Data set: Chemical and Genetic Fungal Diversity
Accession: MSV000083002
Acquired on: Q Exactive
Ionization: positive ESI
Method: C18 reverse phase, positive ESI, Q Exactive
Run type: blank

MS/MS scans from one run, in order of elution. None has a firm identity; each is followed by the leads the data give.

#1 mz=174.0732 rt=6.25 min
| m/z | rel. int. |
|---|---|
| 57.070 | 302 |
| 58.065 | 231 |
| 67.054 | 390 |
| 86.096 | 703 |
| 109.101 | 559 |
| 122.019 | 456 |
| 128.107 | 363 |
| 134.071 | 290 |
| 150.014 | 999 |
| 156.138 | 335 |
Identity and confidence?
Low-mass fragments fit 58.065 C3H8N+.

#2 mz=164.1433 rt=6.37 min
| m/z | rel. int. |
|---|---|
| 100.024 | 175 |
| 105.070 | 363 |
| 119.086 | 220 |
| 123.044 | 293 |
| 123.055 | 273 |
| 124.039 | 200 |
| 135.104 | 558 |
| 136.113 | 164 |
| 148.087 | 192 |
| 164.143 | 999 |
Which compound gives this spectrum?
Likely formula C11H17N ([M+H]+, ion C11H18N+).

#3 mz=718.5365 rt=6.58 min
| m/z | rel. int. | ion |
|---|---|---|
| 57.070 | 151 | C4H9+ |
| 71.086 | 146 | C5H11+ |
| 81.070 | 169 | C6H9+ |
| 95.085 | 170 | C7H11+ |
| 282.279 | 283 | C18H36NO+ |
| 306.278 | 158 | C20H36NO+ |
| 307.281 | 204 |  |
| 308.294 | 999 | C20H38NO+ |
| 313.272 | 140 | C19H37O3+ |
| 577.519 | 291 | C37H69O4+ (C2H8NO4P lost) |
What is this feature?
Likely formula C39H76NO8P ([M+H]+, ion C39H77NO8P+). Class: Glycerophospholipids.

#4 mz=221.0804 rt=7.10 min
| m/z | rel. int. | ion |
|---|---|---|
| 58.065 | 238 |  |
| 111.044 | 220 | C6H7O2+ (C6H6O2 lost) |
| 119.049 | 227 | C8H7O+ (C4H6O3 lost) |
| 120.044 | 483 |  |
| 175.075 | 377 | C11H11O2+ (CH2O2 lost) |
| 178.123 | 279 |  |
| 180.065 | 147 |  |
| 180.101 | 175 |  |
| 203.070 | 283 | C12H11O3+ (H2O lost) |
| 221.081 | 999 | C12H13O4+ (precursor) |
Identity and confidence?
Ion formula C12H13O4+; adduct and structure open.

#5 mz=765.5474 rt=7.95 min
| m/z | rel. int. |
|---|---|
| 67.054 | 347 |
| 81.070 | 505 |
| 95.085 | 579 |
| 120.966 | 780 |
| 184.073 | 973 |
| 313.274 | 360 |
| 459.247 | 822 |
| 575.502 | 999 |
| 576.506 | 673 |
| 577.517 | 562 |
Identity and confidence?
Low-mass fragments fit 95.085 C7H11+, 81.070 C6H9+, 67.054 C5H7+.

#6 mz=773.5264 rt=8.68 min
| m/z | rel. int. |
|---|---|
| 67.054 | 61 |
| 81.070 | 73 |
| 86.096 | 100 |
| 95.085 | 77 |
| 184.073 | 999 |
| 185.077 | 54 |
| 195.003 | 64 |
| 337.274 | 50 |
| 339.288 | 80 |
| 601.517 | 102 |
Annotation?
Low-mass fragments fit 95.085 C7H11+, 86.096 C5H12N+, 81.070 C6H9+, 67.054 C5H7+.

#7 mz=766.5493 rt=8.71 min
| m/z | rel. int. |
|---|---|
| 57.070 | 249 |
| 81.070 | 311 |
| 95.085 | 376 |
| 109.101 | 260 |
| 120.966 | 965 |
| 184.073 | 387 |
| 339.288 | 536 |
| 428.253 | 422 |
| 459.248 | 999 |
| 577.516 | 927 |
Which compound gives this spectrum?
Low-mass fragments fit 109.101 C8H13+, 95.085 C7H11+, 81.070 C6H9+, 57.070 C4H9+.

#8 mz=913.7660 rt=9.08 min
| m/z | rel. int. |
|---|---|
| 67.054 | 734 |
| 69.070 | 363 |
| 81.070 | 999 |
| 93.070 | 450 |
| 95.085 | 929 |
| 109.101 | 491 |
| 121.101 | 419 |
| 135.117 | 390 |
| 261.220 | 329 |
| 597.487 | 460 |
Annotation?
Low-mass fragments fit 135.117 C10H15+, 121.101 C9H13+, 109.101 C8H13+, 95.085 C7H11+, 93.070 C7H9+, 81.070 C6H9+, 69.070 C5H9+, 67.054 C5H7+.

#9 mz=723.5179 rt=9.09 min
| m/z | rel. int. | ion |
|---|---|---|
| 57.070 | 239 | C4H9+ |
| 71.086 | 208 | C5H11+ |
| 81.070 | 144 | C6H9+ |
| 95.085 | 247 | C7H11+ |
| 146.982 | 330 |  |
| 306.279 | 999 |  |
| 307.282 | 165 |  |
| 308.294 | 357 |  |
| 313.273 | 681 | C19H37O3+ |
| 551.502 | 350 | C35H67O4+ (C3H9O6P lost) |
Identity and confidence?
Ion formula probably C38H76O10P+. Class: Glycerophospholipids.

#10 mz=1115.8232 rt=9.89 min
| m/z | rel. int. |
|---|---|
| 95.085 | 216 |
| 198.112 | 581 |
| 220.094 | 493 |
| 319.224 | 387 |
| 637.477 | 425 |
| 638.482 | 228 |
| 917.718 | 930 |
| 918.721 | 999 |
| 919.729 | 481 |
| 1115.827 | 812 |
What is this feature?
Low-mass fragments fit 95.085 C7H11+.

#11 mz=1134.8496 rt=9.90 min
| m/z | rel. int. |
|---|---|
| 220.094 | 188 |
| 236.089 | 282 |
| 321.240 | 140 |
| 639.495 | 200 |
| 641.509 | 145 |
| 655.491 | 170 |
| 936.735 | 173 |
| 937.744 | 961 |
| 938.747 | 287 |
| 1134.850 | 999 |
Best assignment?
No annotation.

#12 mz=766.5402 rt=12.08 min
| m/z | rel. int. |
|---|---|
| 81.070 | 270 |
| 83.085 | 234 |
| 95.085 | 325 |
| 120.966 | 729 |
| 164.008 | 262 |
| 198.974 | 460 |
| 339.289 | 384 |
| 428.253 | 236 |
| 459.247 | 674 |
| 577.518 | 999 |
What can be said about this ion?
Low-mass fragments fit 95.085 C7H11+, 83.085 C6H11+, 81.070 C6H9+.
